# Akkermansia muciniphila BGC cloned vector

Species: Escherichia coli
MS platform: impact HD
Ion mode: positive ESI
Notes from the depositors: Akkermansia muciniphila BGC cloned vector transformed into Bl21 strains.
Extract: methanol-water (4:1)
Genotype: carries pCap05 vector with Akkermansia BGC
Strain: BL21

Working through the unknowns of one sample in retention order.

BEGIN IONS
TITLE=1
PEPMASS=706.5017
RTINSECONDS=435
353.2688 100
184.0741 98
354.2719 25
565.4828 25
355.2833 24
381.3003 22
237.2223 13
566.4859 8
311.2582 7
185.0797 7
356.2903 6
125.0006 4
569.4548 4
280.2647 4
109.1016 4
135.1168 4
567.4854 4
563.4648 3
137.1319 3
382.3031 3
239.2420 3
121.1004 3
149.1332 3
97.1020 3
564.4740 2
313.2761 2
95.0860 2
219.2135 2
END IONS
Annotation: Fragments: 565.4828 C35H65O5+, 381.3003 C23H41O4+, 353.2688 C21H37O4+, 311.2582 C19H35O3+, 237.2223 C16H29O+, 184.0741 C5H15NO4P+. Tentative composition C37H73NO9P+. Likely class: Glycerophospholipids. Confidence 0.86.

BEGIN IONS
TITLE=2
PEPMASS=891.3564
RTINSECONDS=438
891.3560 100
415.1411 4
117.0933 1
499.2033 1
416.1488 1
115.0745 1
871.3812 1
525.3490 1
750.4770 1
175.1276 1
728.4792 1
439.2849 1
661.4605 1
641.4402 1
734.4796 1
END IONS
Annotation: Tentative composition C53H58NaO7P2+. This ion alone may not settle the call.

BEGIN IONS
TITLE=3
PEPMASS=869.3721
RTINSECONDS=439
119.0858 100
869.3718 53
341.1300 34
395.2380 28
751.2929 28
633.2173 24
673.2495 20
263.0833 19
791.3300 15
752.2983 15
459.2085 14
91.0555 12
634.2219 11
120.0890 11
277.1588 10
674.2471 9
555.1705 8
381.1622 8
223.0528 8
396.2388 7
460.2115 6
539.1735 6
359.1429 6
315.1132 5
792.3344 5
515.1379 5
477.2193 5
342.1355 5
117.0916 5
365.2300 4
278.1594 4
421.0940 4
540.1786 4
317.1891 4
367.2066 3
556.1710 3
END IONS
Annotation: Fragments: 633.2173 C35H39O7P2+, 395.2380 C29H31O+, 263.0833 C14H16O3P+, 119.0858 C9H11+. C53H59O7P2+; most likely C53H58O7P2 as [M+H]+. No structure assigned. Confidence 0.77.
Chance of each structure for C53H58O7P2 [M+H]+: CC(C)(c1ccccc1)c1ccc(OP2OCC3(CO2)COP(=O)(Oc2ccc(C(C)(C)c4ccccc4)cc2C(C)(C)c2ccccc2)OC3)c(C(C)(C)c2ccccc2)c1 (in silico): 15% | something else: 85%

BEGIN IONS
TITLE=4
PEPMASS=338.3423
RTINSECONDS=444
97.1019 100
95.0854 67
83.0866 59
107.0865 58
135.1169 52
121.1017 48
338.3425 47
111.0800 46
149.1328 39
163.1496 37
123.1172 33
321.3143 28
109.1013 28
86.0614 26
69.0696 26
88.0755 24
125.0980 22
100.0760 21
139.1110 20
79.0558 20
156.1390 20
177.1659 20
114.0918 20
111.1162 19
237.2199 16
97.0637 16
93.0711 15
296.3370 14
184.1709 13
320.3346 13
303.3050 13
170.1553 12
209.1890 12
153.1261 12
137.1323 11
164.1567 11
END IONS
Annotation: Main product ions: 135.1169 C10H15+, 121.1017 C9H13+, 107.0865 C8H11+, 97.1019 C7H13+, 95.0854 C7H11+, 83.0866 C6H11+. A weak lead: FA 22:1 amide, C22H43NO, [M+H]+. Confidence 0.50.

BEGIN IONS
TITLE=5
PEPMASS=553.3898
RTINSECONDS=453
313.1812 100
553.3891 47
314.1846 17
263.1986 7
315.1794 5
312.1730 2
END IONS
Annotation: C30H58NaO5S+; most likely C30H58O5S as [M+Na]+. No structure assigned. Confidence 0.71.
Chance of each structure for C30H58O5S [M+Na]+: Didodecyl 3,3'-sulphinylbispropionate, CCCCCCCCCCCCOC(=O)CC[S+]([O-])CCC(=O)OCCCCCCCCCCCC: 37% | something else: 63%

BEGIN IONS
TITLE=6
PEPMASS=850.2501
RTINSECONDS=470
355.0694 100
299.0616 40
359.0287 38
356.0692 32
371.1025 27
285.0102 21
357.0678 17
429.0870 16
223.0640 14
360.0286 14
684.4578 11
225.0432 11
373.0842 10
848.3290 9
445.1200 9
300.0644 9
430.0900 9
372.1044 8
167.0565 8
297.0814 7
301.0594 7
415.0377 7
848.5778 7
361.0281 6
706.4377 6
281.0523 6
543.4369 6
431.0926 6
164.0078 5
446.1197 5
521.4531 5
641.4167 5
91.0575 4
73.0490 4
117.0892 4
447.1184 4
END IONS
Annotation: Likely siloxane background ion. Confidence 0.95.

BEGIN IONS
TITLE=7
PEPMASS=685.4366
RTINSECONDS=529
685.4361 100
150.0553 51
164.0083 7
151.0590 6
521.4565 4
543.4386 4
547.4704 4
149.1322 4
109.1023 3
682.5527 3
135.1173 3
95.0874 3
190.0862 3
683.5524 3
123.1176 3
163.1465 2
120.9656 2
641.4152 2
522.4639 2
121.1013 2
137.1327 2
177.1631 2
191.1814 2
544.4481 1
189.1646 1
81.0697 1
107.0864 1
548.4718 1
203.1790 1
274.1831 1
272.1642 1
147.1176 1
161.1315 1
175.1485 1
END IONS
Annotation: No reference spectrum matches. No formula scored well. Fragments with one fitting formula: 135.1173 C10H15+, 123.1176 C9H15+.

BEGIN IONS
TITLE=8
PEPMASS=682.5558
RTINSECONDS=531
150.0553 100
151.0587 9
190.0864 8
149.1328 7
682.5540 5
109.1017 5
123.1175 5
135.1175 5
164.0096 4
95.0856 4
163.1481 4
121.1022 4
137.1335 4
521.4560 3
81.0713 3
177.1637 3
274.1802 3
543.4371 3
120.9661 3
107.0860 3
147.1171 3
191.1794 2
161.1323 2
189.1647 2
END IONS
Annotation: [M+H]+ of C47H71NO2; best candidate, uncertain: CC(C)=CCCC(C)=CCCC(C)=CCCC(C)=CCCC(C)=CCCC(C)=CCCC(C)=CCCC(C)=CCc1cc(C(=O)O)ccc1N. Likely class: Prenol lipids. Confidence 0.66.
Chance of each structure for C47H71NO2 [M+H]+: CC(C)=CCCC(C)=CCCC(C)=CCCC(C)=CCCC(C)=CCCC(C)=CCCC(C)=CCCC(C)=CCc1cc(C(=O)O)ccc1N: 66% | something else: 34%

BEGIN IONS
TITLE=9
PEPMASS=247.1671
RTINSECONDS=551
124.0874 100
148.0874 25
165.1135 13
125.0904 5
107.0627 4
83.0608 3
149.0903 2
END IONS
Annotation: Peaks explained: 165.1135 C8H13N4+, 148.0874 C8H10N3+, 124.0874 C6H10N3+. Tentative composition C12H19N6+. Confidence 0.74.

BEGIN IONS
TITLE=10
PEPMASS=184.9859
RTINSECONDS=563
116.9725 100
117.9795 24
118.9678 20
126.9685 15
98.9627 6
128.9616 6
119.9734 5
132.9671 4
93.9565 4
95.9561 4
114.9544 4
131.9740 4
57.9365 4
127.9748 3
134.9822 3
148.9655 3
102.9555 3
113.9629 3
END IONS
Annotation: Likely inorganic or metal-containing ion. Confidence 0.80.
